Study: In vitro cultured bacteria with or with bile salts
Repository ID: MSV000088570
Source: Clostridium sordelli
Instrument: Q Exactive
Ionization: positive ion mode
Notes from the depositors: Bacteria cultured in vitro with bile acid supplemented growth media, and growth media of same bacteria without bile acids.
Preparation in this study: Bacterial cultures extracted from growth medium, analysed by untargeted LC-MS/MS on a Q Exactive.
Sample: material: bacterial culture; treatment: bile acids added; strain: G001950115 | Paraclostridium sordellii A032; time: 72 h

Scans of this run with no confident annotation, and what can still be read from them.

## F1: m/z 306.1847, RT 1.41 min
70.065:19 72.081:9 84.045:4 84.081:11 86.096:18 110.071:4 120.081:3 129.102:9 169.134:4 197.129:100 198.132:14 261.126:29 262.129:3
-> Mass differences fit C2H7N to 261.126. By mass alone: 129.102 C6H13N2O+, 86.096 C5H12N+, 84.081 C5H10N+, 72.081 C4H10N+, 70.065 C4H8N+. Candidate ion formulas, none certain: C13H28N3O3S+ (score 0.44, explains 85%). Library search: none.

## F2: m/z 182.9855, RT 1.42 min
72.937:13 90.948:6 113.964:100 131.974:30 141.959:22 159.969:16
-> Reads as inorganic or metal-containing ion. Confidence 0.80.

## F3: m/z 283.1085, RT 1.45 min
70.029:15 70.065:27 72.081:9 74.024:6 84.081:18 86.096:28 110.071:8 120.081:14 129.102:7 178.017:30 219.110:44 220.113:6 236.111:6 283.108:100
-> C11H20N2NaO3S+; most likely C11H20N2O3S as [M+Na]+. No structure assigned. Likely class: Carboxylic acids and derivatives. This ion alone may not settle the call. Confidence 0.79.
Annotated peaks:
283.108: C11H20N2NaO3S+ (precursor)
219.110: C10H16N2NaO2+
129.102: C6H13N2O+
120.081: C8H10N+
86.096: C5H12N+
84.081: C5H10N+
74.024: C2H4NO2+
72.081: C4H10N+
70.065: C4H8N+
70.029: C3H4NO+

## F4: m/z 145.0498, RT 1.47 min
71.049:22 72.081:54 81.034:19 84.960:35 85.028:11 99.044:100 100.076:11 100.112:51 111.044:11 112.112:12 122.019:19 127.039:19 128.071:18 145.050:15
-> Ion formula C6H9O4+; adduct and structure open. Some main peaks are unassigned, so the spectrum may be mixed.

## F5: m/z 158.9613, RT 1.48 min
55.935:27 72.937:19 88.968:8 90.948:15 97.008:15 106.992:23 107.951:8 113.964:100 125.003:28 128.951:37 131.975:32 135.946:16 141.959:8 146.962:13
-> Reads as inorganic or metal-containing ion. Confidence 0.80.

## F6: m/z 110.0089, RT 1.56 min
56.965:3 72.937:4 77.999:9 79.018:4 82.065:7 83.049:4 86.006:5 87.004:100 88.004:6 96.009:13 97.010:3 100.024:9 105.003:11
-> Probably not a sample metabolite as such: magnesium adduct ion, MgC3H4NO2+. Confidence 0.94.

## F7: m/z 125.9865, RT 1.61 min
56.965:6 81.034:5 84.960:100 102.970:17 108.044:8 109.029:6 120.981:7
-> Probably not a sample metabolite as such: calcium adduct ion, CaC3H4NO2+. Confidence 0.65.

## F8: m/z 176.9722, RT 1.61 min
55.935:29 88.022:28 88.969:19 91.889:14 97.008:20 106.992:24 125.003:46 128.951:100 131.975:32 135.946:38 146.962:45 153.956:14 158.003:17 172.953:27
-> Reads as inorganic or metal-containing ion. Confidence 0.80.

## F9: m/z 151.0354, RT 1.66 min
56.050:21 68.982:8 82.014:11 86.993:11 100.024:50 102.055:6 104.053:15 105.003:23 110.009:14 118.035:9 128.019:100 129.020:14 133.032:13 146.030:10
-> Probably not a sample metabolite as such: magnesium adduct ion, MgC5H7N2O2+. A better scan would help confirm this. Confidence 0.77.

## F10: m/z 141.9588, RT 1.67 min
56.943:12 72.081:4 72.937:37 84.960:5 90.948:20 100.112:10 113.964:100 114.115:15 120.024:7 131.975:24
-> Reads as inorganic or metal-containing ion. Confidence 0.80.

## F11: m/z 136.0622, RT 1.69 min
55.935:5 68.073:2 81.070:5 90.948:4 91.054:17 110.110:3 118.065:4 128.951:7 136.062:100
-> Best ion formula, uncertain: C5H6N5+.

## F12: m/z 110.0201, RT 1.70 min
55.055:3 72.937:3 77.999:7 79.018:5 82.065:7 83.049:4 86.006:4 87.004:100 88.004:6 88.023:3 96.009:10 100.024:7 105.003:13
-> Probably not a sample metabolite as such: magnesium adduct ion, MgC2H4N3O+. Confidence 0.91.

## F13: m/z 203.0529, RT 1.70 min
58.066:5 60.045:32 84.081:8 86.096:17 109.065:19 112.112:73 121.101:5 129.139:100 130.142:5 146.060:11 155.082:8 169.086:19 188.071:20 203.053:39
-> By mass alone: 60.045 C2H6NO+. Formula: undetermined. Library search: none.

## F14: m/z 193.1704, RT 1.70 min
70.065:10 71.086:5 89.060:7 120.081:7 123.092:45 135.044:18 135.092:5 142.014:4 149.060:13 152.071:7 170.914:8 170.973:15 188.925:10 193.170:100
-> Best ion formula, uncertain: C12H21N2+. This spectrum alone may not be enough to confirm it.

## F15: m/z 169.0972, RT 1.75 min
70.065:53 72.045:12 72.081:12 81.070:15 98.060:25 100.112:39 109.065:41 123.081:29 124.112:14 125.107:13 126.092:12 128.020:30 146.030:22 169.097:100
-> C8H13N2O2+; most likely C8H12N2O2 as [M+H]+. No structure assigned. Confidence 0.79.
Structure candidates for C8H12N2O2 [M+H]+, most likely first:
Cyclo(-Ala-Pro), CC1N=C(O)C2CCCN2C1=O (0.18)
N-prop-2-enoylpyrrolidine-2-carboxamide, C=CC(=O)NC(=O)C1CCCN1 (0.03)
not listed (0.79)
Annotated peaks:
169.097: C8H13N2O2+ (precursor)
126.092: C7H12NO+
125.107: C7H13N2+
109.065: C7H9O+
98.060: C5H8NO+
81.070: C6H9+
72.081: C4H10N+
72.045: C3H6NO+
70.065: C4H8N+

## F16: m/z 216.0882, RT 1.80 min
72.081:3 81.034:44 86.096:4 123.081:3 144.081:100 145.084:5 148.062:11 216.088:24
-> Ion formula C10H10N5O+; adduct and structure open.

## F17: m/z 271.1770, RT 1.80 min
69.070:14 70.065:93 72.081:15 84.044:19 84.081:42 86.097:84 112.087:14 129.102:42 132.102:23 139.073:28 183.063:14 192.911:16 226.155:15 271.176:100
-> Best ion formula, uncertain: C12H23N4O3+. Confidence 0.58.
Annotated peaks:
271.176: C12H23N4O3+ (precursor)
226.155: C11H20N3O2+
139.073: C6H9N3O+•
132.102: C6H14NO2+
129.102: C6H13N2O+
112.087: C5H10N3+
86.097: C5H12N+
84.081: C5H10N+
84.044: C4H6NO+
72.081: C4H10N+
70.065: C4H8N+
69.070: C5H9+

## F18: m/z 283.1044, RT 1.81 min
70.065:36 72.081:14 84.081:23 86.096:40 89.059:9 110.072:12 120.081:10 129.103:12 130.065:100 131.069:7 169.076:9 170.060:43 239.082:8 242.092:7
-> [M+Na]+ of C14H16N2O3; a weak lead is cyclo(tyrosyl-prolyl), O=C1NC(Cc2ccc(O)cc2)C(=O)N2CCCC12 or something close to it. This ion alone may not settle the call. Confidence 0.55.
Annotated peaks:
170.060: C11H8NO+
169.076: C11H9N2+
130.065: C9H8N+
129.103: C6H13N2O+
120.081: C8H10N+
86.096: C5H12N+
84.081: C5H10N+
72.081: C4H10N+
70.065: C4H8N+

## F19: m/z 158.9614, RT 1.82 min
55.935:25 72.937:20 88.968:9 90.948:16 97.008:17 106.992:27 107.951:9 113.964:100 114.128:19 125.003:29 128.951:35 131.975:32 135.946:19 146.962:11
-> Reads as inorganic or metal-containing ion. Confidence 0.80.

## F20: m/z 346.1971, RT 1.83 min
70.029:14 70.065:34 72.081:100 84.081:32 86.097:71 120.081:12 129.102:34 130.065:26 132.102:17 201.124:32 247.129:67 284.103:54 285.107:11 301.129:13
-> C15H28N3O6+; most likely C15H27N3O6 as [M+H]+. No structure assigned. Confidence 0.76.
Structure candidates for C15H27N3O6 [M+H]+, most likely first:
Val-Asp-Ile, CCC(C)C(NC(=O)C(CC(=O)O)NC(=O)C(N)C(C)C)C(=O)O (0.15)
Val-Asp-Leu, CC(C)CC(NC(=O)C(CC(=O)O)NC(=O)C(N)C(C)C)C(=O)O (0.11)
Leu-Asp-Val, CC(C)CC(N)C(=O)NC(CC(=O)O)C(=O)NC(C(=O)O)C(C)C (0.06)
Ile-Asp-Val, CCC(C)C(N)C(=O)NC(CC(=O)O)C(=O)NC(C(=O)O)C(C)C (0.04)
Val-Ile-Asp, CCC(C)C(NC(=O)C(N)C(C)C)C(=O)NC(CC(=O)O)C(=O)O (0.04)
not listed (0.60)
Annotated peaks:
247.129: C10H19N2O5+
201.124: C9H17N2O3+
132.102: C6H14NO2+
130.065: C9H8N+
129.102: C6H13N2O+
120.081: C8H10N+
86.097: C5H12N+
84.081: C5H10N+
72.081: C4H10N+
70.065: C4H8N+
70.029: C3H4NO+

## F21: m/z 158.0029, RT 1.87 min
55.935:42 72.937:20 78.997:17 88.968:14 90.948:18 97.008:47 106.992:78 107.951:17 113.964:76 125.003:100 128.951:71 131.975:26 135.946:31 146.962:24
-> Reads as inorganic or metal-containing ion. A better scan would help confirm this. Confidence 0.78.

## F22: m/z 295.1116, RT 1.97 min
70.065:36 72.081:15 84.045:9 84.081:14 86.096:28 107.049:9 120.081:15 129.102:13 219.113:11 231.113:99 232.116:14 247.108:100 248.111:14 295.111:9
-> [M+H]+ of C14H18N2O3S; a weak lead is CSCCC1NC(=O)C(Cc2ccc(O)cc2)NC1=O or something close to it. Confidence 0.51.
Structure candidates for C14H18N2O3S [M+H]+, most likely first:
CSCCC1NC(=O)C(Cc2ccc(O)cc2)NC1=O (0.51)
not listed (0.49)
Annotated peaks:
295.111: C14H19N2O3S+ (precursor)
247.108: C13H15N2O3+
231.113: C13H15N2O2+
219.113: C12H15N2O2+
129.102: C6H13N2O+
120.081: C8H10N+
107.049: C7H7O+
86.096: C5H12N+
84.081: C5H10N+
84.045: C4H6NO+
72.081: C4H10N+
70.065: C4H8N+

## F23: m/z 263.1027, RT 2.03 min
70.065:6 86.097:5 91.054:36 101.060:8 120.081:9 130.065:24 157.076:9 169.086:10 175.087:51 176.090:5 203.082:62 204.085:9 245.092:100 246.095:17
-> [M+H]+ of C13H14N2O4; a weak lead is O=C(O)CC1NC(=O)C(Cc2ccccc2)NC1=O or something close to it. Likely class: Carboxylic acids and derivatives. Confidence 0.64.
Structure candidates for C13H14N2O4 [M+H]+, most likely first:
O=C(O)CC1NC(=O)C(Cc2ccccc2)NC1=O (0.64)
not listed (0.36)
Annotated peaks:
245.092: C13H13N2O3+
203.082: C11H11N2O2+
175.087: C10H11N2O+
169.086: C9H13O3+
157.076: C10H9N2+
130.065: C9H8N+
120.081: C8H10N+
101.060: C5H9O2+
91.054: C7H7+
70.065: C4H8N+

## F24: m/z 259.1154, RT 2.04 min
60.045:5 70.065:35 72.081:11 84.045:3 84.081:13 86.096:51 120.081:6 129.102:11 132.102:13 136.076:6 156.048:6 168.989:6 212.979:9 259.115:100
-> By mass alone: 136.076 C8H10NO+, 120.081 C8H10N+, 86.096 C5H12N+, 84.081 C5H10N+, 84.045 C4H6NO+, 72.081 C4H10N+, 70.065 C4H8N+, 60.045 C2H6NO+. Formula: undetermined. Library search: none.

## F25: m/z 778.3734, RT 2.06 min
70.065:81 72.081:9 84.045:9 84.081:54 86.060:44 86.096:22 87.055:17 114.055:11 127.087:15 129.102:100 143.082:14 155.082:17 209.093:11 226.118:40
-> By mass alone: 155.082 C7H11N2O2+, 143.082 C6H11N2O2+, 129.102 C6H13N2O+, 127.087 C6H11N2O+, 114.055 C5H8NO2+, 87.055 C3H7N2O+, 86.096 C5H12N+, 86.060 C4H8NO+, 84.081 C5H10N+, 84.045 C4H6NO+, 72.081 C4H10N+, 70.065 C4H8N+. Formula: undetermined. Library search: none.

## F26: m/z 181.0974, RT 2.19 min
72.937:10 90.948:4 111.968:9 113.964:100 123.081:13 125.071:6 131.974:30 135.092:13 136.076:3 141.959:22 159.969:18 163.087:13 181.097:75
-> Ion formula C9H13N2O2+; adduct and structure open. Possibly formed in the source. Some main peaks are unassigned, so the spectrum may be mixed.

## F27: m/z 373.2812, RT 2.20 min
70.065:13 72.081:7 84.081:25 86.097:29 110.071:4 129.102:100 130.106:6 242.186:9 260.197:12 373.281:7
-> [M+H]+ of C18H36N4O4; a weak lead is Lys-Ile-Leu, CCC(C)C(NC(=O)C(N)CCCCN)C(=O)NC(CC(C)C)C(=O)O or something close to it. Confidence 0.52.
Annotated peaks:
373.281: C18H37N4O4+ (precursor)
260.197: C12H26N3O3+
242.186: C12H24N3O2+
129.102: C6H13N2O+
86.097: C5H12N+
84.081: C5H10N+
72.081: C4H10N+
70.065: C4H8N+

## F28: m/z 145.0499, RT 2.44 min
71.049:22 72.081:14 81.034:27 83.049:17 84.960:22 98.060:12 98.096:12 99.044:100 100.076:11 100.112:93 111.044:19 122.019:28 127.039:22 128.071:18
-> Ion formula C6H9O4+; adduct and structure open.

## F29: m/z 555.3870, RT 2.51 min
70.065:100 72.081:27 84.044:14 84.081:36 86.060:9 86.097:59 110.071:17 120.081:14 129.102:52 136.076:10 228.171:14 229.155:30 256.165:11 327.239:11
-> C27H51N6O6+; most likely C27H50N6O6 as [M+H]+. No structure assigned. Confidence 0.80.
Annotated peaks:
327.239: C16H31N4O3+
256.165: C12H22N3O3+
229.155: C11H21N2O3+
228.171: C11H22N3O2+
136.076: C8H10NO+
129.102: C6H13N2O+
120.081: C8H10N+
110.071: C5H8N3+
86.097: C5H12N+
86.060: C4H8NO+
84.081: C5H10N+
84.044: C4H6NO+
72.081: C4H10N+
70.065: C4H8N+
